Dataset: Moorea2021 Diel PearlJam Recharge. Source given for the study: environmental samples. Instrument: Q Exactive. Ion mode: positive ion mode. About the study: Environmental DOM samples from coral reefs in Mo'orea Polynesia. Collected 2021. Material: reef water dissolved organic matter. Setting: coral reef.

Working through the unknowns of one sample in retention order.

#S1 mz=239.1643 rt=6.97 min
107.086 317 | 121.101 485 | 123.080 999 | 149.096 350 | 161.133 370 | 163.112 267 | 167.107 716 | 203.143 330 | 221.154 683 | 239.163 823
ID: C14H23O3+; most likely C14H22O3 as [M+H]+. No structure assigned.
Peak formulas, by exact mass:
  239.163: C14H23O3+ (precursor)
  221.154: C14H21O2+ loss of H2O
  203.143: C14H19O+ loss of 2 H2O
  167.107: C10H15O2+ loss of C4H8O
  163.112: C11H15O+ loss of C3H8O2
  161.133: C12H17+ loss of C2H6O3
  149.096: C10H13O+ loss of C4H10O2
  123.080: C8H11O+
  121.101: C9H13+
  107.086: C8H11+

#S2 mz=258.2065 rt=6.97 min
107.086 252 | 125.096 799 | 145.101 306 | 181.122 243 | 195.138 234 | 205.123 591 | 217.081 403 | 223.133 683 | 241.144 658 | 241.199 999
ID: Tentative composition C14H28NO3+.
Peak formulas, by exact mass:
  195.138: C12H19O2+ loss of C2H9NO
  181.122: C11H17O2+ loss of C3H11NO
  145.101: C11H13+
  125.096: C8H13O+
  107.086: C8H11+

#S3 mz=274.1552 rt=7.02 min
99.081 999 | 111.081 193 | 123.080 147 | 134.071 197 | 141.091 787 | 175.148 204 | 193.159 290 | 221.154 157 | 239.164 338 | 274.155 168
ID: Tentative composition C15H20N3O2+.
Peak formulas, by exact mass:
  274.155: C15H20N3O2+ (precursor)
  175.148: C13H19+ loss of C2HN3O2
  141.091: C8H13O2+
  134.071: C7H8N3+
  123.080: C8H11O+
  111.081: C7H11O+
  99.081: C6H11O+

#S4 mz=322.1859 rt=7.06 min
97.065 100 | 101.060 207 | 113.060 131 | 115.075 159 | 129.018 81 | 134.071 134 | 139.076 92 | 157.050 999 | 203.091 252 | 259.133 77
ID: Tentative composition C14H28NO7+.
Peak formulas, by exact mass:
  203.091: C9H15O5+
  157.050: C7H9O4+
  139.076: C8H11O2+
  129.018: C5H5O4+
  115.075: C6H11O2+
  113.060: C6H9O2+
  101.060: C5H9O2+
  97.065: C6H9O+

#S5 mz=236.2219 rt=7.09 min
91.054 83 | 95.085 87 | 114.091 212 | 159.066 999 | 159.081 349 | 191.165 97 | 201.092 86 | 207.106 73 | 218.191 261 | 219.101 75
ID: Unknown.

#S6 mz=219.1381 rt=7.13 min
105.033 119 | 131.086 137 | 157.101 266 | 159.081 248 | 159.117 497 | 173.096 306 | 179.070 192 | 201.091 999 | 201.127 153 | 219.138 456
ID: Ion formula C14H19O2+; adduct and structure open.
Peak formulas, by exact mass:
  219.138: C14H19O2+ (precursor)
  201.127: C14H17O+ loss of H2O
  173.096: C12H13O+ loss of C2H6O
  159.117: C12H15+ loss of C2H4O2
  159.081: C11H11O+ loss of C3H8O
  157.101: C12H13+ loss of C2H6O2
  131.086: C10H11+ loss of C4H8O2
  105.033: C7H5O+

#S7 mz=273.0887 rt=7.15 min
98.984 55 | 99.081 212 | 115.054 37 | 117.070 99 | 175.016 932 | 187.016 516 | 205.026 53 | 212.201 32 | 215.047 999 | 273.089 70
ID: Tentative composition C12H18O5P+.
Peak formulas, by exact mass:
  273.089: C12H18O5P+ (precursor)
  215.047: C9H12O4P+ loss of C3H6O
  205.026: C7H10O5P+ loss of C5H8
  187.016: C7H8O4P+ loss of C5H10O
  175.016: C6H8O4P+ loss of C6H10O
  117.070: C9H9+
  99.081: C6H11O+
  98.984: H4O4P+

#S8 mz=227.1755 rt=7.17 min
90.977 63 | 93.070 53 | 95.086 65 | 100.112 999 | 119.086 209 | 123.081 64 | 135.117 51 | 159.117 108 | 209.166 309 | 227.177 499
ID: C12H23N2O2+; most likely C12H22N2O2 as [M+H]+. No structure assigned.
Peak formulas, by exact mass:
  227.177: C12H23N2O2+ (precursor)
  135.117: C10H15+ loss of C2H8N2O2
  123.081: C8H11O+
  119.086: C9H11+
  100.112: C6H14N+
  95.086: C7H11+
  93.070: C7H9+
Chance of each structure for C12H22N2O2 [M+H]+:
  0.31 1,8-diazacyclotetradecane-2,7-dione, O=C1CCCCC(=O)NCCCCCCN1
  0.04 1,2-diazacyclotetradecane-3,14-dione, O=C1CCCCCCCCCCC(=O)NN1
  0.65 something else

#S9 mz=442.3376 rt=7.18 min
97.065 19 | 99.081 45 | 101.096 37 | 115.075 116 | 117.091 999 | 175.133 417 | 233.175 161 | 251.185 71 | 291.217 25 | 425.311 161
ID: [M+NH4]+ of C21H44O8, probably PPG (7), CC(O)COC(C)COC(C)COC(C)COC(C)COC(C)COC(C)CO. Likely class: Organooxygen compounds.
Peak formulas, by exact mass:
  425.311: C21H45O8+ loss of NH3
  251.185: C12H27O5+
  233.175: C12H25O4+
  175.133: C9H19O3+
  117.091: C6H13O2+
  115.075: C6H11O2+
  99.081: C6H11O+
Chance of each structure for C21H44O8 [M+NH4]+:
  0.76 PPG (7), CC(O)COC(C)COC(C)COC(C)COC(C)COC(C)COC(C)CO
  0.04 CC(O)COCC(C)OCC(C)OCC(C)OCC(C)OCC(C)OCC(C)O
  0.20 something else

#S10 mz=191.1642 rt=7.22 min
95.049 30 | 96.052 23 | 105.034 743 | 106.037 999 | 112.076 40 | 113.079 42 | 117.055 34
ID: Ion formula C10H23O3+; adduct and structure open. This scan alone may not settle the call.

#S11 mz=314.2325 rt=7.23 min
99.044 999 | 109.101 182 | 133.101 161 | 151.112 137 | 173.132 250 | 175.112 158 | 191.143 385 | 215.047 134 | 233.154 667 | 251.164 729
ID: C17H32NO4+; most likely C17H28O4 as [M+NH4]+. No structure assigned.
Peak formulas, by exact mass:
  251.164: C15H23O3+ loss of C2H9NO
  233.154: C15H21O2+ loss of C2H11NO2
  151.112: C10H15O+
  133.101: C10H13+
  109.101: C8H13+
  99.044: C5H7O2+

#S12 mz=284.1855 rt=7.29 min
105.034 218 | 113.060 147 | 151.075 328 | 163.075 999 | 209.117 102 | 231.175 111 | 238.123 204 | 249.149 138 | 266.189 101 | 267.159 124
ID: Tentative composition C15H26NO4+.

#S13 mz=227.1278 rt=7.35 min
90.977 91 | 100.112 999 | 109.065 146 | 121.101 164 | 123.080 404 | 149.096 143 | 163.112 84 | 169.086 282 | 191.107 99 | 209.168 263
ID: C12H19O4+; most likely C12H18O4 as [M+H]+. No structure assigned.

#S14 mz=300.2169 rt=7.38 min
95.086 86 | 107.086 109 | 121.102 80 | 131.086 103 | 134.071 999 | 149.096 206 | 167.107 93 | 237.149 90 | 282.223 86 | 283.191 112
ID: Tentative composition C16H30NO4+.

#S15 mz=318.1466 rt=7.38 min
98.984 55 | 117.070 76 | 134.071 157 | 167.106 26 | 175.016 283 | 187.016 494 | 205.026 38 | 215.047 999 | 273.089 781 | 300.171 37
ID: Neutral losses: C2H7N to 273.089. Tentative formulas, best first: C14H25NO5P+, score 0.61. If right, neutral C14H24NO5P, [M+H]+. Under C14H25NO5P+: peaks explained: 273.089 C12H18O5P+, 215.047 C9H12O4P+, 187.016 C7H8O4P+, 175.016 C6H8O4P+, 117.070 C9H9+, 98.984 H4O4P+.

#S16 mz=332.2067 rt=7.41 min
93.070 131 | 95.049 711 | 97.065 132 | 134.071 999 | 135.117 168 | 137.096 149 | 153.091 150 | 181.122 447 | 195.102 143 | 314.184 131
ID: C16H30NO6+; most likely C16H26O6 as [M+NH4]+. No structure assigned. This scan alone may not settle the call.
Peak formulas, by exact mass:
  181.122: C11H17O2+
  153.091: C9H13O2+
  137.096: C9H13O+
  135.117: C10H15+
  97.065: C6H9O+
  95.049: C6H7O+
  93.070: C7H9+

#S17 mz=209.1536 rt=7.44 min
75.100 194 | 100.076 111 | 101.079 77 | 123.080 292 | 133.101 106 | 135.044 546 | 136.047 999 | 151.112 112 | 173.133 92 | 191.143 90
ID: C13H21O2+; most likely C13H20O2 as [M+H]+. No structure assigned.

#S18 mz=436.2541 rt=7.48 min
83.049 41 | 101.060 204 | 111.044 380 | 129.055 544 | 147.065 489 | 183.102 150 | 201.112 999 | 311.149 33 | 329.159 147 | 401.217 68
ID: [M+NH4]+ of C20H34O9, probably (AA-BD)2 linear, O=C(O)CCCCC(=O)OCCCCOC(=O)CCCCC(=O)OCCCCO. Likely class: Hydroxy acids and derivatives.
Peak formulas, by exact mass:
  401.217: C20H33O8+ loss of H2O + NH3
  201.112: C10H17O4+
  183.102: C10H15O3+
  147.065: C6H11O4+ (*OC(=O)CCCCC(=O)O)
  129.055: C6H9O3+
  111.044: C6H7O2+
  101.060: C5H9O2+ (*CCCCC(=O)O)
  83.049: C5H7O+
Chance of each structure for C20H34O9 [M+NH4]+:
  0.82 (AA-BD)2 linear, O=C(O)CCCCC(=O)OCCCCOC(=O)CCCCC(=O)OCCCCO
  0.18 something else

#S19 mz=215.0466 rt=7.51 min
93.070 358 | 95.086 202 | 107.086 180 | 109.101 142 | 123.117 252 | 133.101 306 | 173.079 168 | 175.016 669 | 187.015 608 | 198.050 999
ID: Neutral losses: C2H4 to 187.015. Small ions: 107.086 C8H11+, 95.086 C7H11+, 93.070 C7H9+.

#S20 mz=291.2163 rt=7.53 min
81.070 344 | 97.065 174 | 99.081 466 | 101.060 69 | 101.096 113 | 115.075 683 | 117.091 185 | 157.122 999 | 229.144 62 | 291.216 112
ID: C15H31O5+; most likely C15H30O5 as [M+H]+. No structure assigned.
Peak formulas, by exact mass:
  291.216: C15H31O5+ (precursor)
  229.144: C12H21O4+ loss of C3H10O
  157.122: C9H17O2+
  117.091: C6H13O2+
  115.075: C6H11O2+
  101.096: C6H13O+
  101.060: C5H9O2+
  99.081: C6H11O+
  97.065: C6H9O+
  81.070: C6H9+

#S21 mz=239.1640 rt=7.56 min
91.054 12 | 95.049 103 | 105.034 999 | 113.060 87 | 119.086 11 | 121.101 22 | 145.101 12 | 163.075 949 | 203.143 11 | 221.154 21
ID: C14H23O3+; most likely C14H22O3 as [M+H]+. No structure assigned.
Peak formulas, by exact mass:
  113.060: C6H9O2+
  105.034: C7H5O+
  95.049: C6H7O+

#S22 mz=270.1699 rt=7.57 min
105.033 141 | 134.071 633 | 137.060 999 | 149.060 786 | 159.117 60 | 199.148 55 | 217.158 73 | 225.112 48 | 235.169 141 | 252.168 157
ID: Tentative composition C14H24NO4+.

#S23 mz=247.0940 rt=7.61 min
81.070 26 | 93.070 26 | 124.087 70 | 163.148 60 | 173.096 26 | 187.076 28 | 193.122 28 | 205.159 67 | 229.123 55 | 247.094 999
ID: C12H16NaO4+; most likely C12H16O4 as [M+Na]+. No structure assigned.
Peak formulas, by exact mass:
  247.094: C12H16NaO4+ (precursor)
  187.076: C12H11O2+ loss of H5NaO2
  173.096: C12H13O+ loss of H3NaO3
  93.070: C7H9+
  81.070: C6H9+

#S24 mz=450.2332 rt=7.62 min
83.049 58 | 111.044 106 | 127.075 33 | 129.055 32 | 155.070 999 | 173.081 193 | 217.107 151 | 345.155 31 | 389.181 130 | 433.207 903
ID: [M+NH4]+ of C20H32O10, probably 1,4,7,14,17,20-hexaoxacyclohexacosane-8,13,21,26-tetrone, O=C1CCCCC(=O)OCCOCCOC(=O)CCCCC(=O)OCCOCCO1. Likely class: Carboxylic acids and derivatives.
Peak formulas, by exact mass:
  433.207: C20H33O10+ loss of NH3
  389.181: C18H29O9+ loss of C2H7NO
  217.107: C10H17O5+
  173.081: C8H13O4+
  155.070: C8H11O3+
  111.044: C6H7O2+
  83.049: C5H7O+
Chance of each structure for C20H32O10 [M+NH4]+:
  0.73 1,4,7,14,17,20-hexaoxacyclohexacosane-8,13,21,26-tetrone, O=C1CCCCC(=O)OCCOCCOC(=O)CCCCC(=O)OCCOCCO1
  0.27 something else

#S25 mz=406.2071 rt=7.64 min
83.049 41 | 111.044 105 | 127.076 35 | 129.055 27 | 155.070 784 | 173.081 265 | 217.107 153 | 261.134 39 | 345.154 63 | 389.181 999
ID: Tentatively 1,4,7,14,17-pentaoxacyclotricosane-8,13,18,23-tetrone, O=C1CCCCC(=O)OCCOC(=O)CCCCC(=O)OCCOCCO1 (C18H28O9, [M+NH4]+). Likely class: Carboxylic acids and derivatives.
Peak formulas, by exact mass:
  389.181: C18H29O9+ loss of NH3
  345.154: C16H25O8+ loss of C2H7NO
  217.107: C10H17O5+
  173.081: C8H13O4+
  155.070: C8H11O3+
  111.044: C6H7O2+
  83.049: C5H7O+
Chance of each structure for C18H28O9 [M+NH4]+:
  0.64 1,4,7,14,17-pentaoxacyclotricosane-8,13,18,23-tetrone, O=C1CCCCC(=O)OCCOC(=O)CCCCC(=O)OCCOCCO1
  0.36 something else

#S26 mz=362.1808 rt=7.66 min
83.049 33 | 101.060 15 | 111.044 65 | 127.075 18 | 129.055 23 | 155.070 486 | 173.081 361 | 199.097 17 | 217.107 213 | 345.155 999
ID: Tentatively 1,4,11,14-tetraoxacycloicosane-5,10,15,20-tetrone, O=C1CCCCC(=O)OCCOC(=O)CCCCC(=O)OCCO1 (C16H24O8, [M+NH4]+). Likely class: Carboxylic acids and derivatives.
Peak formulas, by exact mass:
  345.155: C16H25O8+ loss of NH3
  217.107: C10H17O5+
  173.081: C8H13O4+
  155.070: C8H11O3+
  111.044: C6H7O2+
Chance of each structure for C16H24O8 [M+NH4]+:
  0.54 1,4,11,14-tetraoxacycloicosane-5,10,15,20-tetrone, O=C1CCCCC(=O)OCCOC(=O)CCCCC(=O)OCCO1
  0.03 1,6,11,16-tetraoxacycloicosane-2,5,12,15-tetrone, O=C1CCC(=O)OCCCCOC(=O)CCC(=O)OCCCCO1
  0.43 something else

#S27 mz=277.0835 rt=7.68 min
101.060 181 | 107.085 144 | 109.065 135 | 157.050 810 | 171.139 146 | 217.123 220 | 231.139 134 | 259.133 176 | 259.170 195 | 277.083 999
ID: Tentative composition C13H18KO4+. This ion alone may not settle the call.
Peak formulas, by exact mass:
  277.083: C13H18KO4+ (precursor)
  157.050: C7H9O4+
  109.065: C7H9O+
  107.085: C8H11+
  101.060: C5H9O2+

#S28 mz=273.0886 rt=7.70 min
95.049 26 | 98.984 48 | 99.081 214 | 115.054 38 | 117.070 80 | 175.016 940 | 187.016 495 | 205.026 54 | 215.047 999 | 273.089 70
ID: Tentative composition C12H18O5P+.
Peak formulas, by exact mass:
  273.089: C12H18O5P+ (precursor)
  215.047: C9H12O4P+ loss of C3H6O
  205.026: C7H10O5P+ loss of C5H8
  187.016: C7H8O4P+ loss of C5H10O
  175.016: C6H8O4P+ loss of C6H10O
  117.070: C9H9+
  99.081: C6H11O+
  98.984: H4O4P+

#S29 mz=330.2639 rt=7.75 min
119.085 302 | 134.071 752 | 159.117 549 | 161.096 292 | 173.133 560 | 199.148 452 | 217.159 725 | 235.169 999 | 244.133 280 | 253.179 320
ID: C18H36NO4+; most likely C18H32O4 as [M+NH4]+. No structure assigned.
Peak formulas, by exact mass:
  253.179: C15H25O3+ loss of C3H11NO
  235.169: C15H23O2+ loss of C3H13NO2
  217.159: C15H21O+
  199.148: C15H19+
  173.133: C13H17+
  161.096: C11H13O+
  159.117: C12H15+
  119.085: C9H11+

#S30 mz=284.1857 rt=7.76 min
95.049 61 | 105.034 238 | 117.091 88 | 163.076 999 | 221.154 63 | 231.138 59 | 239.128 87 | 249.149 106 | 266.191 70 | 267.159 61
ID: C15H26NO4+; most likely C15H22O4 as [M+NH4]+. No structure assigned. Some main peaks are unassigned, so the spectrum may be mixed.

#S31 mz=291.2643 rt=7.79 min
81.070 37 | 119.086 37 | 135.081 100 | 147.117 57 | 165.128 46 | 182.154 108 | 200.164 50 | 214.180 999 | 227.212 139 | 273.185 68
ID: Tentative formulas, best first: C15H35N2O3+, score 0.23.

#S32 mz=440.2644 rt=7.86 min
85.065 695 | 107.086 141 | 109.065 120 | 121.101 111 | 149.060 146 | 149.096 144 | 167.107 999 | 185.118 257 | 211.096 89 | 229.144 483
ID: C23H38NO7+; most likely C23H34O7 as [M+NH4]+. No structure assigned.
Peak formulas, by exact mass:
  229.144: C12H21O4+
  211.096: C11H15O4+
  185.118: C10H17O3+
  167.107: C10H15O2+
  149.096: C10H13O+
  149.060: C9H9O2+
  121.101: C9H13+
  109.065: C7H9O+
  107.086: C8H11+
  85.065: C5H9O+

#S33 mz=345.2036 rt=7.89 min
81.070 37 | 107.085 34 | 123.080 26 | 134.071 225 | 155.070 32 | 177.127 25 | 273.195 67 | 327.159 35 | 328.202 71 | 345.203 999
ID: Tentative composition C19H30NaO4+. This ion alone may not settle the call.
Peak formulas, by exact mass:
  345.203: C19H30NaO4+ (precursor)
  328.202: C19H29NaO3+•
  177.127: C12H17O+
  155.070: C8H11O3+
  123.080: C8H11O+
  107.085: C8H11+
  81.070: C6H9+

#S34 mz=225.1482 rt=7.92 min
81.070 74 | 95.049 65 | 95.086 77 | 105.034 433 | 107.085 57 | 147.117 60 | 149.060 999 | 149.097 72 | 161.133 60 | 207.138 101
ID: C13H21O3+; most likely C13H20O3 as [M+H]+. No structure assigned. Some main peaks are unassigned, so the spectrum may be mixed.
